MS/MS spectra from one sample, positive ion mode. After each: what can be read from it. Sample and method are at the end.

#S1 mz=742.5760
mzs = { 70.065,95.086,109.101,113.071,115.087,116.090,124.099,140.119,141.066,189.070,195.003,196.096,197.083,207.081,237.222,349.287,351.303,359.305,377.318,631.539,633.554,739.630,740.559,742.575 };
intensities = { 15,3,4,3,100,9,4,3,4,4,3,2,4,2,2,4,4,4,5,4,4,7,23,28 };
Low-mass fragments fit 115.087 C5H11N2O+, 70.065 C4H8N+. Retention time: 23.6 min.

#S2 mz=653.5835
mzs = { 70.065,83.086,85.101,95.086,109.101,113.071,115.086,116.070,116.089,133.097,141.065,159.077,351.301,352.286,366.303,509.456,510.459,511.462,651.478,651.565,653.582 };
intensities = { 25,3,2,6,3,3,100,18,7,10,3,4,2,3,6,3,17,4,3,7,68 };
Ion C39H77N2O5+, likely [M+H]+ of C39H76N2O5; structure open. Likely class: Carboxylic acids and derivatives. Retention time: 22.7 min.
Peaks: 70.065 C4H8N+; 95.086 C7H11+; 115.086 C5H11N2O+; 116.070 C5H10NO2+; 133.097 C5H13N2O2+; 653.582 precursor
Possible structures for C39H76N2O5 [M+H]+ (probability): CCCCCCCCCCCCCCCCC(=O)OC(CCCCCCCCCCCCCC)CC(=O)NC(CCCN)C(=O)O, p=15%; CC(C)CCCCCCCCCCCCCC(=O)OC(CCCCCCCCCCCC(C)C)CC(=O)NC(CCCN)C(=O)O (in silico), p=6%; CCCCCCCCCCCCCCCCC(=O)OC(CCCCCCCC)CCCCCCCC(=O)NC(CCCN)C(=O)O, p=3%; none of these, p=76%

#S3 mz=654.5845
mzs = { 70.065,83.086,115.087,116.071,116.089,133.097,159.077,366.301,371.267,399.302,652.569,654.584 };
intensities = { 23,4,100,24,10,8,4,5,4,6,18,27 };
Low-mass fragments fit 133.097 C5H13N2O2+, 116.071 C5H10NO2+, 115.087 C5H11N2O+, 70.065 C4H8N+. Possible markers: 70.065 (proline immonium). Retention time: 22.1 min.

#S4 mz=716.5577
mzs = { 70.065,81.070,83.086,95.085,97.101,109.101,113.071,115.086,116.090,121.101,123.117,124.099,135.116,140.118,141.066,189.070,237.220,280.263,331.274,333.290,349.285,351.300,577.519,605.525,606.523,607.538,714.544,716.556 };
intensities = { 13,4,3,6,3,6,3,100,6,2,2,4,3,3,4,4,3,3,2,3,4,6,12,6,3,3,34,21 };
Low-mass fragments fit 115.086 C5H11N2O+, 109.101 C8H13+, 95.085 C7H11+, 70.065 C4H8N+. Retention time: 23.7 min.

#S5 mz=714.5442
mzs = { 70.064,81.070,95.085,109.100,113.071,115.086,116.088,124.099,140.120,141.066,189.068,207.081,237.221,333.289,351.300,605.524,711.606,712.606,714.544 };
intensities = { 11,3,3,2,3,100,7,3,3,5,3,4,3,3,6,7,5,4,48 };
Low-mass fragments fit 141.066 C6H9N2O2+, 115.086 C5H11N2O+, 70.064 C4H8N+. Retention time: 22.3 min.

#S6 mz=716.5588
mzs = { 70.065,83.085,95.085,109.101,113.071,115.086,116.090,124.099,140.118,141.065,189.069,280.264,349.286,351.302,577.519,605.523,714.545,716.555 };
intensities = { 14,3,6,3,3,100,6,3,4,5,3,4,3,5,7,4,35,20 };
Low-mass fragments fit 115.086 C5H11N2O+, 95.085 C7H11+, 70.065 C4H8N+. Retention time: 22.5 min.

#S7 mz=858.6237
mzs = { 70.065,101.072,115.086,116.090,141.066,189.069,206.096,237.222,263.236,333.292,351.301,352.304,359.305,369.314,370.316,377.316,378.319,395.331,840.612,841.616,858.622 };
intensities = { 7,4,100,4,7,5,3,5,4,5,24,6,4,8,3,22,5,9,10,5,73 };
Low-mass fragments fit 141.066 C6H9N2O2+, 115.086 C5H11N2O+, 70.065 C4H8N+. Retention time: 22.3 min.

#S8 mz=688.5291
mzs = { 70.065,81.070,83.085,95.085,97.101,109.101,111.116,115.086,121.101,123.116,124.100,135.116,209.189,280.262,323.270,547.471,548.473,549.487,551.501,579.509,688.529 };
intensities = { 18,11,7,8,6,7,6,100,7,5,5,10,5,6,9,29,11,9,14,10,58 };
Low-mass fragments fit 135.116 C10H15+, 121.101 C9H13+, 115.086 C5H11N2O+, 111.116 C8H15+, 109.101 C8H13+, 97.101 C7H13+, 83.085 C6H11+, 81.070 C6H9+, 70.065 C4H8N+. Possible markers: 70.065 (proline immonium). Retention time: 23.6 min.

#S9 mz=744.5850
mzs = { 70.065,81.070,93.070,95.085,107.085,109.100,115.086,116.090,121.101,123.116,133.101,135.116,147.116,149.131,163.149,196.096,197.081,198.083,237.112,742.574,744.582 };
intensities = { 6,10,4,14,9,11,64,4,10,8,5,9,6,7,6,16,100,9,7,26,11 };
Low-mass fragments fit 135.116 C10H15+, 123.116 C9H15+, 121.101 C9H13+, 115.086 C5H11N2O+, 109.100 C8H13+, 95.085 C7H11+, 81.070 C6H9+, 70.065 C4H8N+. Retention time: 23.1 min.

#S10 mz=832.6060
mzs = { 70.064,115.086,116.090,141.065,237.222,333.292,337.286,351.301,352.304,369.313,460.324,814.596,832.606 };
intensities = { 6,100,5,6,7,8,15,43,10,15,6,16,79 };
Low-mass fragments fit 141.065 C6H9N2O2+, 115.086 C5H11N2O+. Retention time: 22.4 min.

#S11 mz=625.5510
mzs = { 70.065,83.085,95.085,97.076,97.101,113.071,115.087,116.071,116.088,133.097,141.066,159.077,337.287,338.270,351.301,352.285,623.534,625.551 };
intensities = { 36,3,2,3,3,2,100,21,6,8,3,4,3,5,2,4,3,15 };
[M+H]+ of C37H72N2O5; a weak lead is CCCCCCCCCCCCCCCC(=O)OC(CCCCCCCCCCCCC)CC(=O)NC(CCCN)C(=O)O or something close to it. Likely class: Carboxylic acids and derivatives. Retention time: 23.1 min.
Peaks: 70.065 C4H8N+; 115.087 C5H11N2O+; 116.071 C5H10NO2+; 133.097 C5H13N2O2+; 338.270 C20H36NO3+; 625.551 precursor
Possible structures for C37H72N2O5 [M+H]+ (probability): CCCCCCCCCCCCCCCC(=O)OC(CCCCCCCCCCCCC)CC(=O)NC(CCCN)C(=O)O, p=24%; CCCCCCCCCCCCCCCC(=O)OC(CCCCCCCC)CCCCCCC(=O)NC(CCCN)C(=O)O, p=4%; none of these, p=72%

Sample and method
Organism or sample type: Vibrio coralliilyticus
Instrument: impact II
Extract: dried (lyophilized) material
Material: bacterial culture from coral isolate
Tags: microbeMAAST, Burkholderia, Virbrio
